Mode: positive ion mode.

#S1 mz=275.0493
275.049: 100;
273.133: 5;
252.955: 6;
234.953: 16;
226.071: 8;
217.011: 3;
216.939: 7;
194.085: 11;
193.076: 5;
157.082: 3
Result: Best ion formula, uncertain: C13H11N2O3S+. Retention time: 116 s.

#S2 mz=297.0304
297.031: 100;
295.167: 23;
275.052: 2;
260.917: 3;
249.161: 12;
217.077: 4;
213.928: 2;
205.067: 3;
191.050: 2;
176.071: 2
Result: Best ion formula, uncertain: C13H10N2NaO3S+. This ion alone may not settle the call. Retention time: 119 s.

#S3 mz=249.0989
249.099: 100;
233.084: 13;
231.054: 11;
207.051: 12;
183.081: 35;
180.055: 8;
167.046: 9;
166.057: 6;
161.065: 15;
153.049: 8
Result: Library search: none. No formula scored well. Losses from the precursor: C3H6 to 207.051. Retention time: 138 s.

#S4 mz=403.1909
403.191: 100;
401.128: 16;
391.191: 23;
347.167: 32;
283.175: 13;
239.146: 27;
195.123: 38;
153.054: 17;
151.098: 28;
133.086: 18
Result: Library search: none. Ranked ion formulas (unconfirmed): C18H31N2O6S+ 0.11. Retention time: 177 s.

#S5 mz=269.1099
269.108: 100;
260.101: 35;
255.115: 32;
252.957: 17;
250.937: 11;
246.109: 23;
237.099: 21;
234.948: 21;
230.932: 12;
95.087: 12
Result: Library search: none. No formula scored well. By mass alone: 95.087 C7H11+. Retention time: 189 s.

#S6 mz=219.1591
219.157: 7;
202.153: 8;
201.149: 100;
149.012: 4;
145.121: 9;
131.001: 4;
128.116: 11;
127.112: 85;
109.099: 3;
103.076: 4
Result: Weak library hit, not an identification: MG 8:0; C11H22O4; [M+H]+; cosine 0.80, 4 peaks. Ranked ion formulas (unconfirmed): C11H23O4+ 0.93. The first would be C11H22O4 as [M+H]+. Under C11H23O4+: peaks explained: 201.149 C11H21O3+, 145.121 C8H17O2+, 127.112 C8H15O+, 103.076 C5H11O2+. Losses from the precursor: H2O to 201.149. Retention time: 253 s.

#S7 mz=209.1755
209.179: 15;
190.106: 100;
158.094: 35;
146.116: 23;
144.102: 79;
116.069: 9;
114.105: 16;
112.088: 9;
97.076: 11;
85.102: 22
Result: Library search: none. No formula scored well. Retention time: 274 s.

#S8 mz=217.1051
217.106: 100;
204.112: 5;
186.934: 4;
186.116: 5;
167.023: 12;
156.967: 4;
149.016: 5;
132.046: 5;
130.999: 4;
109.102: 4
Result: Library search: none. No formula scored well. Retention time: 380 s.

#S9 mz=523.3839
516.087: 7;
507.491: 11;
498.499: 8;
233.074: 10;
228.207: 16;
227.200: 100 C14H27O2+;
189.114: 7 C9H17O4+;
176.074: 7;
103.075: 9 C5H11O2+;
89.057: 7
Result: Best ion formula, uncertain: C27H55O9+. Retention time: 408 s.

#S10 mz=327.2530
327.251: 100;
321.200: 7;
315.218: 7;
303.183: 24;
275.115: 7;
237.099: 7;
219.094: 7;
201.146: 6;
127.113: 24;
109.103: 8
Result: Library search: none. No formula scored well. By mass alone: 109.103 C8H13+. Retention time: 417 s.

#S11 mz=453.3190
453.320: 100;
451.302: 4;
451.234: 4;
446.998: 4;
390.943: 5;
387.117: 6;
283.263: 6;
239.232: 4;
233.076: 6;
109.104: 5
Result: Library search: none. No formula scored well. Retention time: 422 s.

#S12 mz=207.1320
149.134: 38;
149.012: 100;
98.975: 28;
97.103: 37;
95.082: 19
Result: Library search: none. No formula scored well. Retention time: 440 s.

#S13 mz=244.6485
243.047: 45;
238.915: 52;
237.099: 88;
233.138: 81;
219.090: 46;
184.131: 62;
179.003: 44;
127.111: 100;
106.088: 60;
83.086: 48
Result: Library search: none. No formula scored well. Retention time: 453 s.

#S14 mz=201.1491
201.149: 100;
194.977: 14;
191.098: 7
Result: Best ion formula, uncertain: C11H21O3+. This scan alone may not settle the call. Retention time: 453 s.

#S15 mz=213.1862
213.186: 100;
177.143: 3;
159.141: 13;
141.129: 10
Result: Composition C13H25O2+; not identified further. This scan alone may not settle the call. Retention time: 488 s.

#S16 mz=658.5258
654.752: 20;
590.490: 18;
499.396: 12 C29H55O6+ (loss of C8H17NO2);
498.235: 11;
497.388: 100 C29H53O6+ (loss of C8H19NO2);
335.179: 16;
312.289: 22 C19H38NO2+;
227.165: 12 C13H23O3+;
189.162: 11;
137.096: 13 C9H13O+
Result: Best ion formula, uncertain: C37H72NO8+. Retention time: 571 s.

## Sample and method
Source: Homo sapiens
Instrument: maXis
Sample: material: facial skin swab; clinical group: healthy; method: C18 reverse phase, ESI positive, maXis; extract: ethanol-water 1:1
Study: Shiseido skin samples
Accession: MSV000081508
